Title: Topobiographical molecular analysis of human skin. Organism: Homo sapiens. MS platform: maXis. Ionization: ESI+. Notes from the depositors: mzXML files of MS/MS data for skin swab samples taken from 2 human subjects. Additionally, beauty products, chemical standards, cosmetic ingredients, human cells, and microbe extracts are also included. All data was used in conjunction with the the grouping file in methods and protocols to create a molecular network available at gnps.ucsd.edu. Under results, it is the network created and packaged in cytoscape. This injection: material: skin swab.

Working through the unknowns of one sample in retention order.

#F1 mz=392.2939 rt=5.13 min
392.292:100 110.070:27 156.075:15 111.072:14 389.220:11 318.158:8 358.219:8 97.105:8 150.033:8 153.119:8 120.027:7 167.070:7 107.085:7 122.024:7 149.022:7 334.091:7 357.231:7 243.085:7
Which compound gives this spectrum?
Ion formula probably C22H38N3O3+. This scan alone may not settle the call.

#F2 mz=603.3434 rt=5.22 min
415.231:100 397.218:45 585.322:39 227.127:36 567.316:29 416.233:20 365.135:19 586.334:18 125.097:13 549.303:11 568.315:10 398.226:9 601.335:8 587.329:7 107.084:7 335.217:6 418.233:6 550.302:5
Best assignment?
Ion formula probably C30H51O12+.
Peak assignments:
- 585.322: C30H49O11+ (H2O lost)
- 567.316: C30H47O10+ (2 H2O lost)
- 549.303: C30H45O9+ (3 H2O lost)
- 415.231: C21H35O8+ (C9H16O4 lost)
- 397.218: C21H33O7+
- 335.217: C20H31O4+
- 227.127: C12H19O4+
- 125.097: C8H13O+
- 107.084: C8H11+

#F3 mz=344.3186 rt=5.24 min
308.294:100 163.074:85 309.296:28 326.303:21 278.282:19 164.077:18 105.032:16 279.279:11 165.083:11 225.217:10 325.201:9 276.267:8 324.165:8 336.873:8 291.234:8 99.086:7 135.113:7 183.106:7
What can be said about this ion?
Ion formula probably C20H42NO3+. This scan alone may not settle the call.

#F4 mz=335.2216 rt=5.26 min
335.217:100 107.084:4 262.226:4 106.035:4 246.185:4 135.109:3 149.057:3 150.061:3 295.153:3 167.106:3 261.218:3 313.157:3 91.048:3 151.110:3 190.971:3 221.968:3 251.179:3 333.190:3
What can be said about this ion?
Ion formula probably C20H31O4+. This scan alone may not settle the call.

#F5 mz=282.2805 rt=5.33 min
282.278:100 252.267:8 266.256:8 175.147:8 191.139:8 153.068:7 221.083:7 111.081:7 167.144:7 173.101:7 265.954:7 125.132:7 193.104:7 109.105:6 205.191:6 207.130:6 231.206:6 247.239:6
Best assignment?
Ion formula probably C18H36NO+. This scan alone may not settle the call.

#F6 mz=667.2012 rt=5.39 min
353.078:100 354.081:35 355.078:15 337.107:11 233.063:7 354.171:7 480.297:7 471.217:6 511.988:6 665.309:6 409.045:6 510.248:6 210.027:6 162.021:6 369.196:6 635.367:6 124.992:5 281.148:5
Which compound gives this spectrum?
Ion formula probably C32H36NaO14+. Estimated probability 0.59.
Peak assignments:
- 281.148: C17H22NaO2+

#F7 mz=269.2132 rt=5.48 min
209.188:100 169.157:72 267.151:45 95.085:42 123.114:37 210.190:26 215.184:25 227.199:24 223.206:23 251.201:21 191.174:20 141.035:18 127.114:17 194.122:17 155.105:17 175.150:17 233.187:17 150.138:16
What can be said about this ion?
Ion formula probably C16H29O3+. This scan alone may not settle the call.

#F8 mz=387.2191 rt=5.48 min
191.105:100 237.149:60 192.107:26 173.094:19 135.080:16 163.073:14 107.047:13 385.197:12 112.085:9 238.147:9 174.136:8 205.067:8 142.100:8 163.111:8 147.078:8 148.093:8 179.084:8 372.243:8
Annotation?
[M+H]+ of C23H30O5; best candidate, uncertain: CCOCC(O)COc1ccc(C(C)(C)c2ccc(OCC3CO3)cc2)cc1. Estimated probability 0.56.
Structure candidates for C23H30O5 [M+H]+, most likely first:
- CCOCC(O)COc1ccc(C(C)(C)c2ccc(OCC3CO3)cc2)cc1, p=56%
- not listed, p=44%
Peak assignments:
- 237.149: C14H21O3+ (C9H10O2 lost)
- 191.105: C12H15O2+ (C11H16O3 lost)
- 179.084: C14H11+
- 173.094: C12H13O+
- 163.111: C11H15O+
- 163.073: C10H11O2+
- 135.080: C9H11O+
- 107.047: C7H7O+

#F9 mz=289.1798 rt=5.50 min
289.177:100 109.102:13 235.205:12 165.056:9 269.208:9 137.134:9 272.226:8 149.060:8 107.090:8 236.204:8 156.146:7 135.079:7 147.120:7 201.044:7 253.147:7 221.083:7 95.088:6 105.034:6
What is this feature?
Ion formula probably C18H25O3+.

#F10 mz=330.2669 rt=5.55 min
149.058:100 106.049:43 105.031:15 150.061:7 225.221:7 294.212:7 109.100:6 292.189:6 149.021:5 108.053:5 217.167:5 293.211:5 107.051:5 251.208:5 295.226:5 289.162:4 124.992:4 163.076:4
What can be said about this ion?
Ion formula probably C18H36NO4+. This scan alone may not settle the call. Estimated probability 0.72.
Peak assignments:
- 295.226: C18H31O3+ (H2O + NH3 lost)
- 225.221: C15H29O+ (C3H7NO3 lost)
- 163.076: C10H11O2+ (C8H25NO2 lost)
- 149.058: C9H9O2+ (C9H27NO2 lost)
- 109.100: C8H13+
- 106.049: C3H8NO3+
- 105.031: C7H5O+

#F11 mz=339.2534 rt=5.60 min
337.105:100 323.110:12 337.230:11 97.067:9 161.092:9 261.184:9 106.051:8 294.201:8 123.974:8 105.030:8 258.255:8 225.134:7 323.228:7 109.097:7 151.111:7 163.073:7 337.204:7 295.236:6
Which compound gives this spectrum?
Ion formula probably C18H36NaO4+. This scan alone may not settle the call. Some main peaks are unassigned, so the spectrum may be mixed.

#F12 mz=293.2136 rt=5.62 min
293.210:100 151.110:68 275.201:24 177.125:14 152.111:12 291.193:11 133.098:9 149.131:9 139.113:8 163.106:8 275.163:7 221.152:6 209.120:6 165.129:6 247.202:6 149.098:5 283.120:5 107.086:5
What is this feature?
Ion formula probably C18H29O3+. Estimated probability 0.58.
Structure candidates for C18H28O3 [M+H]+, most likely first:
- Mueggelone, CCC=CCC1OC1C=CC1CCCCCCCC(=O)O1, p=18%
- 12,13(S)-EOTrE, CCC=CCC1OC1=CC=CCCCCCCCC(=O)O, p=4%
- not listed, p=78%
Peak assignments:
- 293.210: precursor
- 275.201: C18H27O2+ (H2O lost)
- 247.202: C17H27O+ (CH2O2 lost)
- 221.152: C14H21O2+ (C4H8O lost)
- 177.125: C12H17O+ (C6H12O2 lost)
- 151.110: C10H15O+ (C8H14O2 lost)
- 149.131: C11H17+ (C7H12O3 lost)
- 139.113: C9H15O+ (C9H14O2 lost)
- 107.086: C8H11+ (C10H18O3 lost)

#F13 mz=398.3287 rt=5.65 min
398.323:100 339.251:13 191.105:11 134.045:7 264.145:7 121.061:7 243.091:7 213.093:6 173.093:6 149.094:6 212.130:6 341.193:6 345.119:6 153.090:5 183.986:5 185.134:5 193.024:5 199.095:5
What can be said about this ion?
Ion formula probably C23H44NO4+. This scan alone may not settle the call.

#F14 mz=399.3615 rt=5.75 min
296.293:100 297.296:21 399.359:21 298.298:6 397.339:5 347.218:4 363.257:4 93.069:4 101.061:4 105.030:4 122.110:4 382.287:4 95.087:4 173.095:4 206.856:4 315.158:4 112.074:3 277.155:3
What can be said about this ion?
[M+H]+ of C23H46N2O3; probably pendecamaine, CCCCCCCCCCCCCCCC(=O)NCCC[N+](C)(C)CC(=O)[O-] or a near isomer. Estimated probability 0.77.
Structure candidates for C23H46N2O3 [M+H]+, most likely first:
- pendecamaine, CCCCCCCCCCCCCCCC(=O)NCCC[N+](C)(C)CC(=O)[O-], p=77%
- not listed, p=23%
Peak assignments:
- 399.359: precursor
- 296.293: C19H38NO+ (C4H9NO2 lost)

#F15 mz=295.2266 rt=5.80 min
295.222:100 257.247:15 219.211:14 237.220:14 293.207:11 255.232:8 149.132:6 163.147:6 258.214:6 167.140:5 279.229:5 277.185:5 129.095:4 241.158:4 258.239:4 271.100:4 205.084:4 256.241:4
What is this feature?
Ion formula probably C18H31O3+. This scan alone may not settle the call.

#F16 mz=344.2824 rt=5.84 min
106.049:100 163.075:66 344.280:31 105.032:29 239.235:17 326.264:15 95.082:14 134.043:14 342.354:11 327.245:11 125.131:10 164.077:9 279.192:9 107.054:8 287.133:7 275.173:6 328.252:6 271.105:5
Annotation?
Ion formula probably C19H38NO4+. Estimated probability 0.58.
Peak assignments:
- 344.280: precursor
- 326.264: C19H36NO3+ (H2O lost)
- 239.235: C16H31O+ (C3H7NO3 lost)
- 163.075: C10H11O2+ (C9H27NO2 lost)
- 134.043: C4H8NO4+
- 125.131: C9H17+
- 106.049: C3H8NO3+
- 105.032: C7H5O+

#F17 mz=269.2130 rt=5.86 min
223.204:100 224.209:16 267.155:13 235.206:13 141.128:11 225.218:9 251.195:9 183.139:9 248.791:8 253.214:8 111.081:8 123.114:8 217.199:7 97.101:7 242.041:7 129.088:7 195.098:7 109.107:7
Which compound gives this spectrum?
Ion formula probably C16H29O3+. This scan alone may not settle the call. Estimated probability 0.79.
Peak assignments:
- 225.218: C15H29O+ (CO2 lost)
- 223.204: C15H27O+ (CH2O2 lost)
- 183.139: C11H19O2+ (C5H10O lost)
- 141.128: C9H17O+ (C7H12O2 lost)
- 111.081: C7H11O+ (C9H18O2 lost)
- 97.101: C7H13+ (C9H16O3 lost)

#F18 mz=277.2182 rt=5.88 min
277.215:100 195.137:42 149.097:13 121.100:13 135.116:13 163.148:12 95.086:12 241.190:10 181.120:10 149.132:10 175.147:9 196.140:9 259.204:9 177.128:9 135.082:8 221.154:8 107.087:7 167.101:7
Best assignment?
Ion formula probably C18H29O2+. Estimated probability 0.90.
Peak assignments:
- 277.215: precursor
- 259.204: C18H27O+ (H2O lost)
- 221.154: C14H21O2+ (C4H8 lost)
- 195.137: C12H19O2+ (C6H10 lost)
- 181.120: C11H17O2+ (C7H12 lost)
- 177.128: C12H17O+ (C6H12O lost)
- 175.147: C13H19+ (C5H10O2 lost)
- 163.148: C12H19+ (C6H10O2 lost)
- 149.132: C11H17+ (C7H12O2 lost)
- 149.097: C10H13O+ (C8H16O lost)
- 135.116: C10H15+ (C8H14O2 lost)
- 121.100: C9H13+ (C9H16O2 lost)
- 107.087: C8H11+ (C10H18O2 lost)
- 95.086: C7H11+ (C11H18O2 lost)

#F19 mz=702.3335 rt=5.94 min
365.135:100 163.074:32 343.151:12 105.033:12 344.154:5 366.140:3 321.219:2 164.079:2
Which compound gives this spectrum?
Ion formula probably C40H48NO10+. This ion alone may not settle the call. Estimated probability 0.53.
Peak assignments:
- 343.151: C20H23O5+
- 163.074: C10H11O2+
- 105.033: C7H5O+

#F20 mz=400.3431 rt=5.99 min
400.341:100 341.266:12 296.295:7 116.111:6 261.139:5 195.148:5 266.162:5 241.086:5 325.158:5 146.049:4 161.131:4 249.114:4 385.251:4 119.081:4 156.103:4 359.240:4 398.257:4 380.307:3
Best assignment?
Ion formula C23H46NO4+; adduct and structure open.

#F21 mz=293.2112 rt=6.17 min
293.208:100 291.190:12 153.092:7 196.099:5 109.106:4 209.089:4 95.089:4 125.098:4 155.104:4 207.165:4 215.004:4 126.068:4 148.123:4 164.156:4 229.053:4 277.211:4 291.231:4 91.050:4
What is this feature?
Ion formula probably C18H29O3+. This scan alone may not settle the call.

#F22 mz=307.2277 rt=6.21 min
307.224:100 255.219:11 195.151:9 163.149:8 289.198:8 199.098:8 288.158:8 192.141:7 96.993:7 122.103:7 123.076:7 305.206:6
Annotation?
Ion formula probably C19H31O3+. This scan alone may not settle the call.

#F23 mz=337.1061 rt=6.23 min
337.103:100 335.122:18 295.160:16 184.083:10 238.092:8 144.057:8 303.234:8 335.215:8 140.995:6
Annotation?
Ion formula C18H18NaO5+; adduct and structure open. This ion alone may not settle the call.

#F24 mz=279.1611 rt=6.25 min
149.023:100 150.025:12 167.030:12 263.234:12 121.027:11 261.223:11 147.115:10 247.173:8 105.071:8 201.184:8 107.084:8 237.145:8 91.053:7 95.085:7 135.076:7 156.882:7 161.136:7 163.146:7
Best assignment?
C16H23O4+; most likely C16H22O4 as [M+H]+. No structure assigned. Estimated probability 0.89.
Structure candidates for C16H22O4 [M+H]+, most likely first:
- Diisobutyl phthalate, CC(C)COC(=O)c1ccccc1C(=O)OCC(C)C, p=7%
- Octyl hydrogen phthalate, CCCCCCCCOC(=O)c1ccccc1C(=O)O, p=4%
- not listed, p=89%
Peak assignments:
- 237.145: C14H21O3+ (C2H2O lost)
- 163.146: C12H19+ (C4H4O4 lost)
- 149.023: C8H5O3+ (C8H18O lost)
- 147.115: C11H15+ (C5H8O4 lost)
- 121.027: C7H5O2+ (C9H18O2 lost)
- 107.084: C8H11+ (C8H12O4 lost)
- 105.071: C8H9+ (C8H14O4 lost)
- 95.085: C7H11+ (C9H12O4 lost)
- 91.053: C7H7+ (C9H16O4 lost)

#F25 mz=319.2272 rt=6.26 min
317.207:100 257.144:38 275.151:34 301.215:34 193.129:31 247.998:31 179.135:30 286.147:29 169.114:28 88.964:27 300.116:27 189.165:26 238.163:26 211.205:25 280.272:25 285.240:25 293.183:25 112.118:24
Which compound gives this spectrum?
Ion formula probably C18H32NaO3+. This ion alone may not settle the call.
